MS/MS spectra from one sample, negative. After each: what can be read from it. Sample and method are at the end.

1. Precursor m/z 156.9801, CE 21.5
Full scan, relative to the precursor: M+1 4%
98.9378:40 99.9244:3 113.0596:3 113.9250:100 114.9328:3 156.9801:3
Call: Reads as inorganic or metal-containing ion. (p = 0.80). Eluted at 3.3 min.

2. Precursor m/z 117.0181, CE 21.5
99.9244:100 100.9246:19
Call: Reads as inorganic or metal-containing ion. A better scan would help confirm this. (p = 0.78) The spectrum may be mixed. Eluted at 3.3 min.

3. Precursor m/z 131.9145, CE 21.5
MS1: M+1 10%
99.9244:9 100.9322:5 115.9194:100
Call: Reads as inorganic or metal-containing ion. A better scan would help confirm this. (p = 0.78). Eluted at 3.4 min.

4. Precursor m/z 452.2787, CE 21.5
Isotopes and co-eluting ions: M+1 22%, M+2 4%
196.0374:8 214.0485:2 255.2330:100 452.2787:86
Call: Probably LPE 16:0, C21H44NO7P, as [M-H]-. (p = 0.78). Eluted at 3.2 min.
Peak formulas, by exact mass: 196.0374: C5H11NO5P- | 255.2330: C16H31O2- | 452.2787: precursor

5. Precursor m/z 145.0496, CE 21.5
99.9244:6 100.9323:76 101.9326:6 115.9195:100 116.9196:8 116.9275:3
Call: Reads as inorganic or metal-containing ion. (p = 0.80) The spectrum may be mixed. Eluted at 3.3 min.

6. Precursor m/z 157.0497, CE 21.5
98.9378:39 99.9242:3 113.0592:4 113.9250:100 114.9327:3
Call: Reads as inorganic or metal-containing ion. (p = 0.80) The spectrum may be mixed. Eluted at 3.2 min.

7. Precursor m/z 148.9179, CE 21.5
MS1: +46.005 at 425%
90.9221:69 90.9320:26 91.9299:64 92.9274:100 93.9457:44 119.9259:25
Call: Reads as inorganic or metal-containing ion. (p = 0.80). Eluted at 3.3 min.

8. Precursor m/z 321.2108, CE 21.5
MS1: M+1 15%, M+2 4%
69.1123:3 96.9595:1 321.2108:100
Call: Tentative composition C16H33O4S-. A better scan would help confirm this. Eluted at 3.4 min.

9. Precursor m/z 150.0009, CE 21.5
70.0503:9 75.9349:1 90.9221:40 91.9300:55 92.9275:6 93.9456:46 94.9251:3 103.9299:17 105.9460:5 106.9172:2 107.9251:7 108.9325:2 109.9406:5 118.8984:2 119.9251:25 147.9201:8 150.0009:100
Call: Reads as inorganic or metal-containing ion. (p = 0.80) The spectrum may be mixed. Eluted at 3.3 min.

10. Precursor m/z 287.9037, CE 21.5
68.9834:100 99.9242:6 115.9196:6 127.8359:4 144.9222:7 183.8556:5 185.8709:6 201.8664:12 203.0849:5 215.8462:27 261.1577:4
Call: Reads as inorganic or metal-containing ion. (p = 0.80). Eluted at 3.2 min.

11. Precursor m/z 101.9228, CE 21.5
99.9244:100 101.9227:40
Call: Reads as inorganic or metal-containing ion. A better scan would help confirm this. (p = 0.78) The spectrum may be mixed. Eluted at 3.4 min.

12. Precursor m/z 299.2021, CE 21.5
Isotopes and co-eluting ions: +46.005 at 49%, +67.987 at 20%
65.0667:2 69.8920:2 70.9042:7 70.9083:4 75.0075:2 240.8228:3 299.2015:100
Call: Tentative composition C20H27O2-. Another ion of the same compound would help confirm this. Eluted at 3.2 min.

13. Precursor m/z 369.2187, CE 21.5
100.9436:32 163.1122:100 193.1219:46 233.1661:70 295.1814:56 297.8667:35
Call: Tentative composition C22H29N2O3-. (p = 0.51) The spectrum may be mixed. Eluted at 3.3 min.
Peak formulas, by exact mass: 163.1122: C11H15O- | 233.1661: C14H21N2O- | 295.1814: C19H23N2O- loss of C3H6O2

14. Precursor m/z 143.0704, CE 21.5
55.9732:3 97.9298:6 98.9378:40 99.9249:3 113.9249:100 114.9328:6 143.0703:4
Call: Reads as inorganic or metal-containing ion. (p = 0.80) The spectrum may be mixed. Eluted at 3.4 min.

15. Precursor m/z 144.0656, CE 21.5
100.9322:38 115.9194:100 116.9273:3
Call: Reads as inorganic or metal-containing ion. (p = 0.80). Eluted at 3.4 min.

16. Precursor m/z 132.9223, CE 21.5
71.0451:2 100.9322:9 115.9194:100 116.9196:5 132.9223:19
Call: Reads as inorganic or metal-containing ion. A better scan would help confirm this. (p = 0.78). Eluted at 3.4 min.

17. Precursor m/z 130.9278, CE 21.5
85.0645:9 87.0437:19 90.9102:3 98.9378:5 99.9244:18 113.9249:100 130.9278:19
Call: Reads as inorganic or metal-containing ion. (p = 0.80). Eluted at 3.2 min.

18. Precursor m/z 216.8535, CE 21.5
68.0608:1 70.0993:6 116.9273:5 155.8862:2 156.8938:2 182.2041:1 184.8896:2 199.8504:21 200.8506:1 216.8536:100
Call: Reads as inorganic or metal-containing ion. (p = 0.80). Eluted at 3.3 min.

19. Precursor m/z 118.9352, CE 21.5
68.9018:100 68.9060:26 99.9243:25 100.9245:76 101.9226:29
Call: Reads as inorganic or metal-containing ion. (p = 0.65) The spectrum may be mixed. Eluted at 3.2 min.

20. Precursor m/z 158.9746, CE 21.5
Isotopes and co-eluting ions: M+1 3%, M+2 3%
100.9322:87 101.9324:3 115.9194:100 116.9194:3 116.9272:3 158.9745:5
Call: Reads as inorganic or metal-containing ion. (p = 0.80). Eluted at 3.4 min.

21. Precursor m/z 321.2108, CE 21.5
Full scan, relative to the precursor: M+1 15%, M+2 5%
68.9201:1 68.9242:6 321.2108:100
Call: Tentative composition C16H33O4S-. A better scan would help confirm this. Eluted at 3.2 min.

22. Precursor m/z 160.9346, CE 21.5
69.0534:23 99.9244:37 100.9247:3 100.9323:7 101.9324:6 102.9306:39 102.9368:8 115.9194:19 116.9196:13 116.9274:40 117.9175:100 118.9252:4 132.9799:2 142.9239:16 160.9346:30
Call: Reads as inorganic or metal-containing ion. (p = 0.80) The spectrum may be mixed. Eluted at 3.2 min.

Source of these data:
Organism: Solanum lycopersicum
Instrument: Thermo Q Exactive Plus Orbitrap
Sample metadata: material: roots; method: C30 reversed phase, negative mode; treatment: control (no waterlogging); extract: isopropanol/chloroform/methanol lipid extraction; strain: Moneymaker; chromatography: Reversed phase; Thermo Accucore C30 (150 x 2.1mm,2.6um)
Title: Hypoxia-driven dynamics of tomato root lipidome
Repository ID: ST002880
